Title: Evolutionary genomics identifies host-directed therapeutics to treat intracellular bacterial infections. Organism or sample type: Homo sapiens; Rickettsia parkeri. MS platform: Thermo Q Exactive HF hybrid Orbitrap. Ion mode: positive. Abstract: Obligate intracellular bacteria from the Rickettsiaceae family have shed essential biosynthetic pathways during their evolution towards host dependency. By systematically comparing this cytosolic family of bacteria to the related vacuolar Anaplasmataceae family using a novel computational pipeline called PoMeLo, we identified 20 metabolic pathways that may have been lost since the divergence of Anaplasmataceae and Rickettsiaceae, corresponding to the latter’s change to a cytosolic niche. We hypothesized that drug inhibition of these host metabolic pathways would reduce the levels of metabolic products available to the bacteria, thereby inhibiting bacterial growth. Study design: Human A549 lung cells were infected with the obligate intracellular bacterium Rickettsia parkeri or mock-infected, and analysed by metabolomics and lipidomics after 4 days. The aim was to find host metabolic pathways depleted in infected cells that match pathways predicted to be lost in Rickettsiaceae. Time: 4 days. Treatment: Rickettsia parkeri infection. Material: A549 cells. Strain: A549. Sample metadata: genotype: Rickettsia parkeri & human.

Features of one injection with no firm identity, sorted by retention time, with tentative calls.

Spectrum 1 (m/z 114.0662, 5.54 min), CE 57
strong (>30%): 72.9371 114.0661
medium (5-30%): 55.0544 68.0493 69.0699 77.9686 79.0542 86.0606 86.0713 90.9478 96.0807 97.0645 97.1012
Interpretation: Best ion formula, uncertain: C4H8N3O+. The spectrum may be mixed.

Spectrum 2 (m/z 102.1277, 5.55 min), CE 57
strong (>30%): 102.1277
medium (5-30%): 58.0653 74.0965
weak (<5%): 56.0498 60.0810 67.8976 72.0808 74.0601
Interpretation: [M+H]+ of C6H15N, probably Triethylamine, CCN(CC)CC. Likely class: Organonitrogen compounds.
Assigned peaks: 58.0653 C3H8N+ | 60.0810 C3H10N+ | 72.0808 C4H10N+ | 74.0965 C4H12N+ | 102.1277 C6H16N+ precursor
Candidates for C6H15N [M+H]+, with the chance of each: Triethylamine, CCN(CC)CC 76% | something else 24%

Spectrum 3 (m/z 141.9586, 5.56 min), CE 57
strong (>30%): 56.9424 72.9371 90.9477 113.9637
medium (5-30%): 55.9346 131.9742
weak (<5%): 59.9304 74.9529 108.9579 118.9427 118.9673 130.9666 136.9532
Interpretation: Likely inorganic or metal-containing ion.

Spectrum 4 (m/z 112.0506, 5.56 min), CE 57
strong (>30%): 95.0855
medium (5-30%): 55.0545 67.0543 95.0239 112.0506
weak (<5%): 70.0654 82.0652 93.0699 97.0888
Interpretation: Composition C4H6N3O+; not identified further. Much of the strong signal is not assigned to this ion. The spectrum may be mixed.

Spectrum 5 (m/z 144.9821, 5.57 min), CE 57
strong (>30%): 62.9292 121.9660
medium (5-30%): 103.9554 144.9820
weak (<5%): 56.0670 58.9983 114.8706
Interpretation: Likely inorganic or metal-containing ion.

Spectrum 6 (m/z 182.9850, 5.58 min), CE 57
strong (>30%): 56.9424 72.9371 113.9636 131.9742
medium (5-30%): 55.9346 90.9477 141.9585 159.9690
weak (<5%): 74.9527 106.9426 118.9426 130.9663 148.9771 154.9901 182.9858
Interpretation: Likely inorganic or metal-containing ion.

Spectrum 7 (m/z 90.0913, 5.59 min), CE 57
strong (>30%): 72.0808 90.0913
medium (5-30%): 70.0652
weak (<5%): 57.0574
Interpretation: [M+H]+ of C4H11NO, probably Dimethylethanolamine, CN(C)CCO. Likely class: Organonitrogen compounds.
Assigned peaks: 72.0808 C4H10N+ | 90.0913 C4H12NO+ precursor
Candidates for C4H11NO [M+H]+, with the chance of each: Dimethylethanolamine, CN(C)CCO 77% | something else 23%

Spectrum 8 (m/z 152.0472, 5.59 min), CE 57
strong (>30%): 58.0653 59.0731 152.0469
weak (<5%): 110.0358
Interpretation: [M+K]+ of C6H11NO; best candidate, uncertain: Caprolactam, OC1=NCCCCC1. Another ion of the same compound would help confirm this.
Assigned peaks: 58.0653 C3H8N+ | 152.0469 C6H11KNO+ precursor

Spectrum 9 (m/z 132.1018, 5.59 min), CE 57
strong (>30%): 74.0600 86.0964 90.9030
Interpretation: Ion C6H14NO2+, likely [M+H]+ of C6H13NO2; structure open.
Assigned peaks: 74.0600 C3H8NO+ | 86.0964 C5H12N+
Candidates for C6H13NO2 [M+H]+, with the chance of each: Isoleucine, CCC(C)C(N)C(=O)O 11% | N-ethyl-N-(1-hydroxypropyl)formamide, CCC(O)N(C=O)CC 3% | something else 86%

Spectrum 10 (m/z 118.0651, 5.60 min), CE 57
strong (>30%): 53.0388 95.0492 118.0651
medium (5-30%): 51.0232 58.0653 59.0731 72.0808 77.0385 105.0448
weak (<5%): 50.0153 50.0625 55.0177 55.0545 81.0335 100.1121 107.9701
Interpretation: Composition C8H8N+; not identified further.

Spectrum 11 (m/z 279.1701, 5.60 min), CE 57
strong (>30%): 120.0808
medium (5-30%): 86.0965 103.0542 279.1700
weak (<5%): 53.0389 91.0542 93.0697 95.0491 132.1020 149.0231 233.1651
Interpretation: [M+H]+ of C15H22N2O3; a weak lead is 2-[[(2S)-2-amino-3-phenylpropanoyl]amino]hexanoic acid, CCCCC(NC(=O)C(N)Cc1ccccc1)C(=O)O or something close to it. Likely class: Carboxylic acids and derivatives.
Assigned peaks: 86.0965 C5H12N+ | 91.0542 C7H7+ | 93.0697 C7H9+ | 95.0491 C6H7O+ | 103.0542 C8H7+ | 120.0808 C8H10N+ | 233.1651 C14H21N2O+ | 279.1700 C15H23N2O3+ precursor

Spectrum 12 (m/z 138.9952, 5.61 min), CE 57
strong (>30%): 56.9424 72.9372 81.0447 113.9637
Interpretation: Likely inorganic or metal-containing ion.

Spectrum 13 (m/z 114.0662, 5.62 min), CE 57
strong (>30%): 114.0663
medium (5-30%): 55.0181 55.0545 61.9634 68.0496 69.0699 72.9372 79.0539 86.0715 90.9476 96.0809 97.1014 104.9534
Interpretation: Ion C4H8N3O+, likely [M+H]+ of C4H7N3O; structure open. The spectrum may be mixed.

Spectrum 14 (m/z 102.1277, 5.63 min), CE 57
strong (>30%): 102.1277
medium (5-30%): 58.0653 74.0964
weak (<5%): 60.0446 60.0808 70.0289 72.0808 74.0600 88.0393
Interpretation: [M+H]+ of C6H15N, probably Triethylamine, CCN(CC)CC. Likely class: Organonitrogen compounds.
Assigned peaks: 58.0653 C3H8N+ | 60.0808 C3H10N+ | 72.0808 C4H10N+ | 74.0964 C4H12N+ | 102.1277 C6H16N+ precursor
Candidates for C6H15N [M+H]+, with the chance of each: Triethylamine, CCN(CC)CC 74% | something else 26%

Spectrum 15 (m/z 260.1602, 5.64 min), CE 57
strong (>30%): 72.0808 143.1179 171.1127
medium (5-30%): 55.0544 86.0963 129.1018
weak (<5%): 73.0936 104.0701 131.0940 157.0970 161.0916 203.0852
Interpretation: [M+H]+ of C11H21N3O4; a weak lead is Val-Ala-Ala, CC(NC(=O)C(C)NC(=O)C(N)C(C)C)C(=O)O or something close to it. Likely class: Polypeptides.
Assigned peaks: 55.0544 C4H7+ | 72.0808 C4H10N+ | 86.0963 C5H12N+ | 129.1018 C6H13N2O+ | 143.1179 C7H15N2O+ | 171.1127 C8H15N2O2+
Candidates for C11H21N3O4 [M+H]+, with the chance of each: Val-Ala-Ala, CC(NC(=O)C(C)NC(=O)C(N)C(C)C)C(=O)O 70% | something else 30%

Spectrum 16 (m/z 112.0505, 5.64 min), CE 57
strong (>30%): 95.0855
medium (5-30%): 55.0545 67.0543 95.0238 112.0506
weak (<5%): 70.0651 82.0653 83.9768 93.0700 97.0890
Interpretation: Composition C4H6N3O+; not identified further. Much of the strong signal is not assigned to this ion. The spectrum may be mixed.

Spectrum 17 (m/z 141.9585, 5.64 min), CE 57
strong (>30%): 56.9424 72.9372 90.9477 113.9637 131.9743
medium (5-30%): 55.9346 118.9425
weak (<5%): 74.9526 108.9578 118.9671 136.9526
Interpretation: Likely inorganic or metal-containing ion.

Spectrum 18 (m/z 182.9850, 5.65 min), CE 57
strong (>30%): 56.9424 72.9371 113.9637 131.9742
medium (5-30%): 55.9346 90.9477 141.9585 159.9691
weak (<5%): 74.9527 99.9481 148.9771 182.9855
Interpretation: Likely inorganic or metal-containing ion.

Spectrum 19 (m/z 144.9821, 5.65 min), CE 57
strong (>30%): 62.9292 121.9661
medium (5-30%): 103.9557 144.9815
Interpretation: Likely inorganic or metal-containing ion.

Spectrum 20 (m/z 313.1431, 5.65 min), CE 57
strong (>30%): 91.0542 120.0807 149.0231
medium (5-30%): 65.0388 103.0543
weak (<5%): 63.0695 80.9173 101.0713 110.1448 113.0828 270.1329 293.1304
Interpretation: Small ions: 120.0807 C8H10N+, 103.0543 C8H7+, 91.0542 C7H7+, 65.0388 C5H5+.

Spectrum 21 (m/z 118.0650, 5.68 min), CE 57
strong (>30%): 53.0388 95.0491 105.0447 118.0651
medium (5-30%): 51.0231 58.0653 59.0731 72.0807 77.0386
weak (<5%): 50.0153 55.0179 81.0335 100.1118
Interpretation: Composition C8H8N+; not identified further.

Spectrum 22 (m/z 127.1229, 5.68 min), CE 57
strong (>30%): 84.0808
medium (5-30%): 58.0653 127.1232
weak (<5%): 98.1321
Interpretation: Ion C7H15N2+, likely [M+H]+ of C7H14N2; structure open.
Assigned peaks: 58.0653 C3H8N+ | 84.0808 C5H10N+ | 127.1232 C7H15N2+ precursor

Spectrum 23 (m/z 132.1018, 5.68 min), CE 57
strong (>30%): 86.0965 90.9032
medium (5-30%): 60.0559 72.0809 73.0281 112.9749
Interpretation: Ion C6H14NO2+, likely [M+H]+ of C6H13NO2; structure open.

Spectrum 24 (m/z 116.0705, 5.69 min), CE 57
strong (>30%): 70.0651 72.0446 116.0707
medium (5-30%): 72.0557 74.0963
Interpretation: [M+H]+ of C5H9NO2, probably Proline, O=C(O)C1CCCN1. Likely class: Carboxylic acids and derivatives.
Assigned peaks: 70.0651 C4H8N+ pyrrolinium (proline/pyrrolidine immonium) | 72.0446 C3H6NO+ | 116.0707 C5H10NO2+ precursor
Candidates for C5H9NO2 [M+H]+, with the chance of each: Proline, O=C(O)C1CCCN1 75% | something else 25%

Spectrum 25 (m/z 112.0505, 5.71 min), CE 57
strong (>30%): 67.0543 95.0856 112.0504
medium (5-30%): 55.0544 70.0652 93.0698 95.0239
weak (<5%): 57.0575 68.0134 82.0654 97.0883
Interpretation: Composition C4H6N3O+; not identified further. Much of the strong signal is not assigned to this ion. The spectrum may be mixed.
